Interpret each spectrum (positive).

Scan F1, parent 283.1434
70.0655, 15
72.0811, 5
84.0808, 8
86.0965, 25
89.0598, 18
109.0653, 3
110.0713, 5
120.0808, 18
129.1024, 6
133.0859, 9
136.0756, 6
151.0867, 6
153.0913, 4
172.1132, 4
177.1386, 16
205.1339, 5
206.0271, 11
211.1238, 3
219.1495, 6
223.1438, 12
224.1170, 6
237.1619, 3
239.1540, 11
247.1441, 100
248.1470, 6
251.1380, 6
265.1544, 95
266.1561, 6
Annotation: Mass differences fit CO2 to 239.1540. Small ions: 151.0867 C8H11N2O+, 129.1024 C6H13N2O+, 120.0808 C8H10N+, 110.0713 C5H8N3+, 89.0598 C4H9O2+, 86.0965 C5H12N+, 84.0808 C5H10N+, 72.0811 C4H10N+, 70.0655 C4H8N+. Retention 1.8 min.

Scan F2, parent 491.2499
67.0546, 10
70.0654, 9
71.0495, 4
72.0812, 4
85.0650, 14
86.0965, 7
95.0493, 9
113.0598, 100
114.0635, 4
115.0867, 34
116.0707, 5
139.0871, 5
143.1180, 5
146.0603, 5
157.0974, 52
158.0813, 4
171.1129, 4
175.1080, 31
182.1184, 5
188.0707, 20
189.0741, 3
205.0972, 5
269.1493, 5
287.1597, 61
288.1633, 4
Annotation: Small ions: 157.0974 C7H13N2O2+, 139.0871 C7H11N2O+, 116.0707 C5H10NO2+, 115.0867 C5H11N2O+, 113.0598 C6H9O2+, 95.0493 C6H7O+, 86.0965 C5H12N+, 85.0650 C5H9O+, 70.0654 C4H8N+, 67.0546 C5H7+. Tentative formulas, best first: C24H35N4O7+ 0.11. Retention 0.9 min.

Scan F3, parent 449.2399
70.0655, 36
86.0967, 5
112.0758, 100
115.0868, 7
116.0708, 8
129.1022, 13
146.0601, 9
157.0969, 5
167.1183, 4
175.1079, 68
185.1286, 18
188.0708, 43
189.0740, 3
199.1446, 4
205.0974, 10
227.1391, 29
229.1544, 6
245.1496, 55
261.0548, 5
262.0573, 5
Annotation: Small ions: 116.0708 C5H10NO2+, 115.0868 C5H11N2O+, 112.0758 C6H10NO+, 86.0967 C5H12N+, 70.0655 C4H8N+. Tentative formulas, best first: C22H33N4O6+ 0.11. Retention 0.9 min.

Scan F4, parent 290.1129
70.0654, 9 C4H8N+
74.0240, 3
74.0603, 6 C3H8NO+
86.0965, 9
112.0758, 18 C6H10NO+ (C8H6N2O3 lost)
130.0500, 3
131.0816, 3
132.1021, 4
143.1181, 5
159.0764, 4
171.0919, 3
175.1078, 11
185.1288, 3
189.1233, 3
192.0332, 4
199.0867, 40 C12H11N2O+ (C2H5NO3 lost)
217.0676, 5
217.0974, 100 C12H13N2O2+ (C2H3NO2 lost)
218.1008, 6
227.1392, 5
245.1493, 5
255.0759, 3
261.0546, 26
262.0580, 8
273.0873, 4
279.0651, 7
280.0686, 3
290.1147, 8 C14H16N3O4+ (precursor)
Annotation: Tentative composition C14H16N3O4+. Retention 0.9 min.

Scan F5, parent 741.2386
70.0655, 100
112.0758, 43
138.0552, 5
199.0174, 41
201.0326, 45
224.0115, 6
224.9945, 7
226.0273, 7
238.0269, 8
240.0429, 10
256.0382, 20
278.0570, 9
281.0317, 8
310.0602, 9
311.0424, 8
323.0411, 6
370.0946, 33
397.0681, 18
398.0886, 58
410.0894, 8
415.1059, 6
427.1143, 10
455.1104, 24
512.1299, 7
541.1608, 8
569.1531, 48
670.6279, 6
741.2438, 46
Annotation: Small ions: 138.0552 C7H8NO2+, 112.0758 C6H10NO+, 70.0655 C4H8N+. Retention 1.6 min.

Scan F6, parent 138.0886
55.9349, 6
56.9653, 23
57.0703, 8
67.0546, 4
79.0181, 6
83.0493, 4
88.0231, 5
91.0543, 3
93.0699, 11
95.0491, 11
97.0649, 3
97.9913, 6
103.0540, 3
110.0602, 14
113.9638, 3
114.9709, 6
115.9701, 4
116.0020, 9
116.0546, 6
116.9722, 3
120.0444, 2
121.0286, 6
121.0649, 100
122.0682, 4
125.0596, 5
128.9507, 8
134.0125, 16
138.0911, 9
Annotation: Composition C6H13NNaO+; not identified further. Another ion of the same compound would help confirm this. Retention 1.4 min.

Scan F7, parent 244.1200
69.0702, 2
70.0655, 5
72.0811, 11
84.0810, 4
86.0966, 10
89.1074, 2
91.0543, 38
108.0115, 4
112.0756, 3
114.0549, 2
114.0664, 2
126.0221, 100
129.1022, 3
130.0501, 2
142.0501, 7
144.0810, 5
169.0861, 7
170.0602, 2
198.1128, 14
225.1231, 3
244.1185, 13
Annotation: Small ions: 142.0501 C6H8NO3+, 91.0543 C7H7+, 86.0966 C5H12N+, 72.0811 C4H10N+. Retention 1.1 min.

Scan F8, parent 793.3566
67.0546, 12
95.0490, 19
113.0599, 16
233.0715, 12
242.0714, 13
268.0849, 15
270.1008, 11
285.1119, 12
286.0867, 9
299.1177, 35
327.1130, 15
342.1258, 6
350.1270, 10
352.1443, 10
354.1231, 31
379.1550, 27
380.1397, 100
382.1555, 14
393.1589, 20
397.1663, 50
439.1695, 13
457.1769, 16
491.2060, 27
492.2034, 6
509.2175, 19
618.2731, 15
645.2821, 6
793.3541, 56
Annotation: Small ions: 113.0599 C6H9O2+, 67.0546 C5H7+. Retention 1.8 min.

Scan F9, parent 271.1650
70.0655, 12 C4H8N+
72.0811, 7 C4H10N+ (C9H13NO4 lost)
84.0810, 3 C5H10N+ (C8H13NO4 lost)
84.9601, 2
86.0966, 9 C5H12N+ (C8H11NO4 lost)
94.0652, 3 C6H8N+ (C7H15NO4 lost)
101.0599, 3 C5H9O2+ (C8H14N2O2 lost)
110.0716, 2
114.0553, 2 C5H8NO2+ (C8H15NO2 lost)
114.0918, 1 C6H12NO+ (C7H11NO3 lost)
121.0652, 1 C8H9O+ (C5H14N2O3 lost)
126.0915, 3 C7H12NO+ (C6H11NO3 lost)
129.1023, 2 C6H13N2O+ (C7H10O3 lost)
131.1179, 2 C6H15N2O+ (C7H8O3 lost)
132.1022, 2 C6H14NO2+ (C7H9NO2 lost)
136.0755, 5 C8H10NO+ (C5H13NO3 lost)
144.1020, 4 C7H14NO2+ (C6H9NO2 lost)
147.0642, 2
154.0866, 4 C8H12NO2+ (C5H11NO2 lost)
157.1088, 2
159.0917, 1 C10H11N2+ (C3H12O4 lost)
212.1284, 2 C11H18NO3+ (C2H5NO lost)
222.0443, 3
225.0911, 12
248.0230, 6
253.1551, 3 C13H21N2O3+ (H2O lost)
266.0338, 7
271.1655, 100 C13H23N2O4+ (precursor)
Annotation: Tentative composition C13H23N2O4+. This spectrum alone may not be enough to confirm it. Retention 1.5 min.

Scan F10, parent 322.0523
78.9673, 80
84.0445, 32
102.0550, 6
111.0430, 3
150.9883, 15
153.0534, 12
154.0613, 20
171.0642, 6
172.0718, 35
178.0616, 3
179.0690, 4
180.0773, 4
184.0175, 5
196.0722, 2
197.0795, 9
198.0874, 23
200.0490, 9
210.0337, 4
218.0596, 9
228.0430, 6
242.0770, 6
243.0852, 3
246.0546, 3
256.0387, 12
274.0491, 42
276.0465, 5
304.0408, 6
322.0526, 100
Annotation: Mass differences fit CH4S to 274.0491. Tentative formulas, best first: C10H16N3O5S2+ 0.50. The first would be C10H15N3O5S2 as [M+H]+. If C10H16N3O5S2+: assigned ions: 304.0408 C10H14N3O4S2+, 276.0465 C9H14N3O3S2+, 274.0491 C9H12N3O5S+, 256.0387 C9H10N3O4S+, 246.0546 C8H12N3O4S+, 228.0430 C8H10N3O3S+, 218.0596 C7H12N3O3S+, 210.0337 C8H8N3O2S+, 200.0490 C7H10N3O2S+, 198.0874 C8H12N3O3+, 184.0175 C6H6N3O2S+, 180.0773 C8H10N3O2+, 172.0718 C6H10N3O3+, 154.0613 C6H8N3O2+, 150.9883 C4H7O2S2+, 102.0550 C4H8NO2+, 84.0445 C4H6NO+, 78.9673 CH3S2+. Retention 1.0 min.

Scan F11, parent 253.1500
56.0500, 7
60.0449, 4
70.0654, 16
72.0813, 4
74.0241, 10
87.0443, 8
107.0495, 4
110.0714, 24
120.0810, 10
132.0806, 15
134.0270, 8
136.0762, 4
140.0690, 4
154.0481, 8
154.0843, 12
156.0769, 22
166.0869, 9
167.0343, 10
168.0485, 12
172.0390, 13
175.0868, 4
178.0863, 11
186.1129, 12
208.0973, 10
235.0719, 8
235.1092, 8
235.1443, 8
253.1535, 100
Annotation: Small ions: 120.0810 C8H10N+, 74.0241 C2H4NO2+, 72.0813 C4H10N+, 70.0654 C4H8N+, 60.0449 C2H6NO+, 56.0500 C3H6N+. Retention 1.1 min.

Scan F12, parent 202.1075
57.0339, 6 C3H5O+ (C6H11NO3 lost)
62.0604, 5 C2H8NO+ (C7H8O3 lost)
70.0654, 9 C4H8N+ (C5H8O4 lost)
71.0494, 15 C4H7O+ (C5H9NO3 lost)
72.0810, 7 C4H10N+ (C5H6O4 lost)
81.0700, 28 C6H9+ (C3H7NO4 lost)
86.0965, 50 C5H12N+ (C4H4O4 lost)
88.0394, 100 C3H6NO2+ (C6H10O2 lost)
95.0854, 6 C7H11+ (C2H5NO4 lost)
98.0965, 66 C6H12N+ (C3H4O4 lost)
99.0804, 12 C6H11O+ (C3H5NO3 lost)
100.0756, 14 C5H10NO+ (C4H6O3 lost)
102.0914, 11 C5H12NO+ (C4H4O3 lost)
104.0345, 6 C3H6NO3+ (C6H10O lost)
114.0550, 35 C5H8NO2+ (C4H8O2 lost)
116.1070, 76 C6H14NO+ (C3H2O3 lost)
117.1022, 7
142.0863, 52 C7H12NO2+ (C2H4O2 lost)
142.1226, 10
143.1179, 21
146.1177, 23 C7H16NO2+ (C2O2 lost)
156.0478, 41
156.1384, 100
166.1225, 13
184.0970, 54 C9H14NO3+ (H2O lost)
184.1329, 24
185.0705, 15
202.1073, 20 C9H16NO4+ (precursor)
Annotation: Likely formula C9H15NO4 ([M+H]+, ion C9H16NO4+). Retention 1.6 min.

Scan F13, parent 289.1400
70.0654, 22 C4H8N+
72.0811, 100 C4H10N+
73.0846, 5
74.0606, 10 C3H8NO+
84.0445, 22 C4H6NO+
84.0808, 17 C5H10N+
86.0966, 39 C5H12N+
102.0550, 21 C4H8NO2+ (C8H13NO4 lost)
116.0709, 12 C5H10NO2+ (C7H11NO4 lost)
118.0864, 28 C5H12NO2+ (C7H9NO4 lost)
130.0502, 21 C5H8NO3+ (C7H13NO3 lost)
130.0870, 13 C6H12NO2+ (C6H9NO4 lost)
132.1024, 9 C6H14NO2+ (C6H7NO4 lost)
143.1179, 44 C7H15N2O+ (C5H6O5 lost)
144.0665, 13 C6H10NO3+ (C6H11NO3 lost)
157.0607, 22 C6H9N2O3+ (C6H12O3 lost)
160.9902, 8
171.1129, 32 C8H15N2O2+ (C4H6O4 lost)
172.0613, 8 C7H10NO4+ (C5H11NO2 lost)
179.0002, 22
189.1031, 17 C11H13N2O+ (CH8O5 lost)
189.1242, 27 C8H17N2O3+ (C4H4O3 lost)
202.9362, 8
227.1191, 8
231.1142, 12
243.0795, 19
248.0341, 27
266.0455, 8
Annotation: Likely formula C12H20N2O6 ([M+H]+, ion C12H21N2O6+). This scan alone may not settle the call. Retention 1.1 min.
Chance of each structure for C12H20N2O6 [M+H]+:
CC(=O)NC(CCC(=O)NC(C(=O)O)C(C)C)C(=O)O (in silico), p=0.16
none of these, p=0.84

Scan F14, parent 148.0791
55.0550, 4 C4H7+ (C2H7NOS lost)
56.9653, 8
69.0338, 17 C4H5O+ (C2H9NS lost)
70.0658, 5 C4H8N+ (C2H6OS lost)
71.0498, 3
72.0448, 7 C3H6NO+ (C3H8S lost)
83.0491, 6 C5H7O+ (CH7NS lost)
84.0446, 64 C4H6NO+ (C2H8S lost)
84.0810, 9 C5H10N+ (CH4OS lost)
85.0285, 9
87.0444, 4
88.9526, 12
89.0421, 11 C4H9S+ (C2H5NO lost)
89.9400, 6
100.0757, 100 C5H10NO+ (CH4S lost)
102.0013, 4
102.0551, 21
103.0390, 7
107.9505, 12
119.0694, 5
121.9665, 4
124.0149, 7
125.9611, 12
130.0500, 19
130.0657, 3
130.0869, 4
130.9663, 13
148.0765, 4
Annotation: Likely formula C6H13NOS ([M+H]+, ion C6H14NOS+). Retention 1.3 min.
Chance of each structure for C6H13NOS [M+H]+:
S-methyl N,N-diethylcarbamothioate, CCN(CC)C(=O)SC, p=0.39
5-(methylsulfanyl)pentanal oxime, CSCCCCC=NO, p=0.06
none of these, p=0.55

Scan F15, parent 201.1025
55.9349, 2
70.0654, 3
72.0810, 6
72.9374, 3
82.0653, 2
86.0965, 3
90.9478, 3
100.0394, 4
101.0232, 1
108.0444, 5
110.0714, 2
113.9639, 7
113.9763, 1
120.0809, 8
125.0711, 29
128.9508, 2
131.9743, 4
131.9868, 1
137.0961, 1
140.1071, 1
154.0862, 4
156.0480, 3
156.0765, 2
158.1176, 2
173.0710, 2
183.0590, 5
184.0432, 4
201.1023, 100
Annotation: Small ions: 120.0809 C8H10N+, 108.0444 C6H6NO+, 82.0653 C5H8N+. Tentative formulas, best first: C12H13N2O+ 0.27. Retention 1.2 min.

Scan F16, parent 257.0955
56.9653, 2
70.0655, 6 C4H8N+ (C7H9NO3S lost)
72.0810, 4 C4H10N+ (C7H7NO3S lost)
84.9599, 5
86.0965, 3
99.0918, 6 C5H11N2+ (C6H6O3S lost)
100.0758, 4 C5H10NO+ (C6H7NO2S lost)
103.0213, 2
116.0707, 5 C5H10NO2+ (C6H7NOS lost)
124.0755, 3
151.0867, 81 C8H11N2O+ (C3H6O2S lost)
152.0903, 4
163.0864, 6 C9H11N2O+ (C2H6O2S lost)
187.1078, 6 C8H15N2O3+ (C3H2S lost)
191.0816, 12 C10H11N2O2+ (CH6OS lost)
209.0923, 11 C10H13N2O3+ (CH4S lost)
210.1001, 75 C10H14N2O3+•
211.1073, 13 C10H15N2O3+ (CH2S lost)
211.1441, 2
240.0180, 6
257.0954, 100 C11H17N2O3S+ (precursor)
Annotation: Likely formula C11H16N2O3S ([M+H]+, ion C11H17N2O3S+). Retention 1.3 min.
Chance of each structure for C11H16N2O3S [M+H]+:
Ozolinone, CN1C(=O)C(N2CCCCC2)SC1=CC(=O)O, p=0.21
none of these, p=0.79

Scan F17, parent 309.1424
70.0655, 3 C4H8N+
72.0810, 3 C4H10N+
84.0445, 1 C4H6NO+
84.0810, 3 C5H10N+
86.0965, 4 C5H12N+
87.0553, 1 C3H7N2O+
118.0863, 1 C5H12NO2+ (C8H10NNaO3 lost)
120.0809, 8 C8H10N+ (C5H12NNaO5 lost)
121.0648, 1 C8H9O+ (C5H13N2NaO4 lost)
128.0704, 4 C6H10NO2+ (C7H12NNaO3 lost)
129.0657, 1 C5H9N2O2+ (C8H13NaO3 lost)
129.1028, 1 C6H13N2O+ (C7H9NaO4 lost)
130.0656, 1 C9H8N+ (C4H14NNaO5 lost)
136.0757, 5 C8H10NO+ (C5H12NNaO4 lost)
138.0531, 1 C5H9NNaO2+ (C8H13NO3 lost)
153.0521, 1 C6H10NaO3+ (C7H12N2O2 lost)
162.0916, 2 C10H12NO+ (C3H10NNaO4 lost)
166.0862, 1 C9H12NO2+ (C4H10NNaO3 lost)
179.0792, 4 C7H12N2NaO2+ (C6H10O3 lost)
207.1132, 11 C11H15N2O2+ (C2H7NaO3 lost)
211.1057, 3 C8H16N2NaO3+ (C5H6O2 lost)
221.1260, 23 C10H18N2NaO2+ (C3H4O3 lost)
222.1106, 1 C10H17NNaO3+ (C3H5NO2 lost)
247.1082, 1
267.1328, 5 C11H20N2NaO4+ (C2H2O lost)
279.1313, 4 C12H20N2NaO4+ (CH2O lost)
291.1320, 1 C13H20N2NaO4+ (H2O lost)
309.1416, 100 C13H22N2NaO5+ (precursor)
Annotation: Tentative composition C13H22N2NaO5+. Class: Carboxylic acids and derivatives. Retention 0.9 min.

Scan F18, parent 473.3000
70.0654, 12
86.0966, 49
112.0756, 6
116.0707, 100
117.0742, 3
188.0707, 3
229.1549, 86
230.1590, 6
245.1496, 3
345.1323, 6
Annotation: Tentative formulas, best first: C27H41N2O5+ 0.52. If C27H41N2O5+: assigned ions: 229.1549 C11H21N2O3+, 116.0707 C5H10NO2+, 112.0756 C6H10NO+, 86.0966 C5H12N+, 70.0654 C4H8N+. Retention 1.0 min.

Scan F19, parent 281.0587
86.0965, 4
126.0220, 2
136.0757, 2
178.0322, 26 C9H8NOS+ (C3H5NO3 lost)
191.1543, 4
195.0587, 25 C9H11N2OS+ (C3H2O3 lost)
208.0428, 3
221.0381, 5 C10H9N2O2S+ (C2H4O2 lost)
222.0221, 100 C10H8NO3S+ (C2H5NO lost)
223.0253, 4
237.0692, 25 C11H13N2O2S+ (CO2 lost)
239.0485, 19 C10H11N2O3S+ (C2H2O lost)
281.0587, 38 C12H13N2O4S+ (precursor)
Annotation: Likely formula C12H12N2O4S ([M+H]+, ion C12H13N2O4S+). Retention 1.7 min.

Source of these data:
Source given for the study: environmental samples
Instrument: Q Exactive
Preparation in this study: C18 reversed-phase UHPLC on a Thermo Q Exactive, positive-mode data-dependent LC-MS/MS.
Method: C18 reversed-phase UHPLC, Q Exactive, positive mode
Study: EMP 500 Metabolomics
